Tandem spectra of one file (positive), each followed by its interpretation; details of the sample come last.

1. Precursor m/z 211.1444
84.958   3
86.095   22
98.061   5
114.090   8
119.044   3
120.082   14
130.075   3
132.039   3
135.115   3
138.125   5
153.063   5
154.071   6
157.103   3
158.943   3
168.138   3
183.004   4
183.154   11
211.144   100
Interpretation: [M+H]+ of C11H18N2O2; a weak lead is Cyclo(proline-leucine), CC(C)CC1NC(=O)C2CCCN2C1=O or something close to it. RT 1.6 min.

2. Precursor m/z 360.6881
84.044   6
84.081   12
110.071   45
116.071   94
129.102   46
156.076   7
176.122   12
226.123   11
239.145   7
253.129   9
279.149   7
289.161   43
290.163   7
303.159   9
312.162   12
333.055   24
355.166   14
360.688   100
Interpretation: By mass alone: 116.071 C5H10NO2+, 84.081 C5H10N+, 84.044 C4H6NO+. No formula scored well. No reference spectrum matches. RT 1.6 min.

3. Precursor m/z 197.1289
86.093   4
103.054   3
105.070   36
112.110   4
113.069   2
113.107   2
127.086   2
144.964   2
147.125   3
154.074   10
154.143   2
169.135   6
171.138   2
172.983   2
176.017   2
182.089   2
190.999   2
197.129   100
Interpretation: Ion formula probably C10H17N2O2+. RT 1.5 min.
Assigned peaks: 197.129 = C10H17N2O2+ precursor; 169.135 = C9H17N2O+ (CO lost); 127.086 = C6H11N2O+ (C4H6O lost); 113.107 = C6H13N2+ (C4H4O2 lost); 105.070 = C8H9+ (C2H8N2O2 lost); 103.054 = C8H7+ (C2H10N2O2 lost)

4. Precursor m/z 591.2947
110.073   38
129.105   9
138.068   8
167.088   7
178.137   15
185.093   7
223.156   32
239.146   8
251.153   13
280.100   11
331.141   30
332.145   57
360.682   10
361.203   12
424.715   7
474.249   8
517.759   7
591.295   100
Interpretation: No formula scored well. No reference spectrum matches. RT 1.6 min.

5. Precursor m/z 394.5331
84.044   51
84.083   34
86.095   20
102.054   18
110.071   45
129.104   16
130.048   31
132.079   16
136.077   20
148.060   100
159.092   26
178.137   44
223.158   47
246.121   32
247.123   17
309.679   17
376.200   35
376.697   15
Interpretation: By mass alone: 102.054 C4H8NO2+, 86.095 C5H12N+. Possible markers: 86.095 (leucine or isoleucine immonium). No formula scored well. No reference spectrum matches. RT 1.6 min.

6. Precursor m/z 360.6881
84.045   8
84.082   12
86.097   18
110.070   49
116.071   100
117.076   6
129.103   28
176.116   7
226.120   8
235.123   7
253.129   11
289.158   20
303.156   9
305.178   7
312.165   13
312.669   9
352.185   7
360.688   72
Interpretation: By mass alone: 116.071 C5H10NO2+, 86.097 C5H12N+, 84.082 C5H10N+, 84.045 C4H6NO+. Possible markers: 86.097 (leucine or isoleucine immonium). No formula scored well. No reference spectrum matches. RT 1.6 min.

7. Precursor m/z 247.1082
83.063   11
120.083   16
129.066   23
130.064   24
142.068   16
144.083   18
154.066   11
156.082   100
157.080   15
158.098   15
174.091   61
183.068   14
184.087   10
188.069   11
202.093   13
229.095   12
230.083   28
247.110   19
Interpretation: Ion formula probably C13H15N2O3+. RT 1.5 min.
Assigned peaks: 247.110 = C13H15N2O3+ precursor; 229.095 = C13H13N2O2+ (H2O lost); 188.069 = C11H10NO2+ (C2H5NO lost); 174.091 = C11H12NO+ (C2H3NO2 lost); 156.082 = C11H10N+ (C2H5NO3 lost); 154.066 = C11H8N+ (C2H7NO3 lost); 130.064 = C9H8N+ (C4H7NO3 lost); 129.066 = C5H9N2O2+ (C8H6O lost)
Chance of each structure for C13H14N2O3 [M+H]+: O=C(O)C1Cc2c([nH]c3ccccc23)C(CO)N1 0.14; NC1CCc2cccc3c2N(C1=O)C(C(=O)O)C3 0.09; Hyrtioreticulin C, CC1NC(C(=O)O)Cc2c[nH]c3ccc(O)c1c23 0.05; none of these 0.72

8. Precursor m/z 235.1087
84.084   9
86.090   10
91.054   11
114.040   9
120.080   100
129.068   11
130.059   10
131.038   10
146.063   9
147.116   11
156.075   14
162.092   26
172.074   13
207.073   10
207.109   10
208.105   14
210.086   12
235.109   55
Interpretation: Likely formula C12H14N2O3 ([M+H]+, ion C12H15N2O3+). RT 1.4 min.
Assigned peaks: 235.109 = C12H15N2O3+ precursor; 172.074 = C11H10NO+ (CH5NO2 lost); 162.092 = C10H12NO+ (C2H3NO2 lost); 147.116 = C11H15+ (CN2O3 lost); 129.068 = C10H9+ (C2H6N2O3 lost); 120.080 = C8H10N+ (C4H5NO3 lost); 91.054 = C7H7+ (C5H8N2O3 lost)
Chance of each structure for C12H14N2O3 [M+H]+: CYCLO(-PHE-SER), O=C1NC(Cc2ccccc2)C(=O)NC1CO 0.15; none of these 0.85

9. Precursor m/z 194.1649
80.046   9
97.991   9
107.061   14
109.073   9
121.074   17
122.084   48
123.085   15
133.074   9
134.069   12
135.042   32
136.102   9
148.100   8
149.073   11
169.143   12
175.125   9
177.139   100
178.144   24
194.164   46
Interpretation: Likely formula C11H19N3 ([M+H]+, ion C11H20N3+). RT 1.5 min.
Assigned peaks: 194.164 = C11H20N3+ precursor; 177.139 = C11H17N2+ (NH3 lost); 121.074 = C7H9N2+ (C4H11N lost); 107.061 = C6H7N2+ (C5H13N lost)
Chance of each structure for C11H19N3 [M+H]+: 2-(5-aminopentyl)-5-methylpyridin-3-amine, Cc1cnc(CCCCCN)c(N)c1 0.17; [2,4-dimethyl-6-(2-methylpropyl)pyrimidin-5-yl]methanamine, Cc1nc(C)c(CN)c(CC(C)C)n1 0.04; none of these 0.79

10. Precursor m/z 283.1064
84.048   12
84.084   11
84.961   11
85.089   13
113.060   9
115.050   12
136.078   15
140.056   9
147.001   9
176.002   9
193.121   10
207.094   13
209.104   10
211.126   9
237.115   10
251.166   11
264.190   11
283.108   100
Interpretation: Ion formula probably C14H16N2NaO3+. This ion alone may not settle the call. RT 1.5 min.

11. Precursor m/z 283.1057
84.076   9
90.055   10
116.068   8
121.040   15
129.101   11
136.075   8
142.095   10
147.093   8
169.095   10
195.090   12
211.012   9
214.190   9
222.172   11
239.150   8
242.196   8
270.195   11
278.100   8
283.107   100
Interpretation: Ion formula probably C14H16N2NaO3+. This ion alone may not settle the call. RT 1.5 min.

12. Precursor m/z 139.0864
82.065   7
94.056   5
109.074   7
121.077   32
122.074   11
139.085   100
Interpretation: Likely formula C7H10N2O ([M+H]+, ion C7H11N2O+). RT 1.5 min.

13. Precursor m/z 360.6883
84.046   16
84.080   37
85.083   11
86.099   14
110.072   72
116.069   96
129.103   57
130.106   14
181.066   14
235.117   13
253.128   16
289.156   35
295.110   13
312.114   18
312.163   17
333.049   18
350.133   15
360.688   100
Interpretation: By mass alone: 129.103 C6H13N2O+, 116.069 C5H10NO2+, 84.080 C5H10N+, 84.046 C4H6NO+. Possible markers: 84.080 (lysine or pipecolate immonium), 84.046 (glutamate or glutamine fragment). No formula scored well. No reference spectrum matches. RT 1.5 min.

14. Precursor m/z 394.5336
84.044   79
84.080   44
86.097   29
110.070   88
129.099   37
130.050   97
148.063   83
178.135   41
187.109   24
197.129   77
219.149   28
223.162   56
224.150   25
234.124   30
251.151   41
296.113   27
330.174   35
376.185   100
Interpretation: By mass alone: 86.097 C5H12N+, 84.080 C5H10N+. Possible markers: 86.097 (leucine or isoleucine immonium), 84.080 (lysine or pipecolate immonium). No formula scored well. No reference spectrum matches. RT 1.6 min.

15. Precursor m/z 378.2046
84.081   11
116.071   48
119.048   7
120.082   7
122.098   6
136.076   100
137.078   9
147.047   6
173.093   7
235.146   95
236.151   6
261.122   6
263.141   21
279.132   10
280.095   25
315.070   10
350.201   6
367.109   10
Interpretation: [M+H]+ of C19H27N3O5; a weak lead is Tyr-Val-Pro, CC(C)C(NC(=O)C(N)Cc1ccc(O)cc1)C(=O)N1CCCC1C(=O)O or something close to it. RT 1.6 min.
Assigned peaks: 280.095 = C12H14N3O5+ (C7H14 lost); 279.132 = C14H19N2O4+ (C5H9NO lost); 261.122 = C14H17N2O3+ (C5H11NO2 lost); 173.093 = C7H13N2O3+; 136.076 = C8H10NO+; 122.098 = C8H12N+; 120.082 = C8H10N+; 119.048 = C8H7O+; 116.071 = C5H10NO2+; 84.081 = C5H10N+
Chance of each structure for C19H27N3O5 [M+H]+: Tyr-Val-Pro, CC(C)C(NC(=O)C(N)Cc1ccc(O)cc1)C(=O)N1CCCC1C(=O)O 0.66; Val-Tyr-Pro, CC(C)C(N)C(=O)NC(Cc1ccc(O)cc1)C(=O)N1CCCC1C(=O)O 0.12; none of these 0.22

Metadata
Species named by the depositors: Escherichia coli
Instrument: maXis 4G
Run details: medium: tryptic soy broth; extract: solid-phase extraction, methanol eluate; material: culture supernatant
Dataset: AMG Bloom Attack
Keywords: bacteria, cultures, bloom
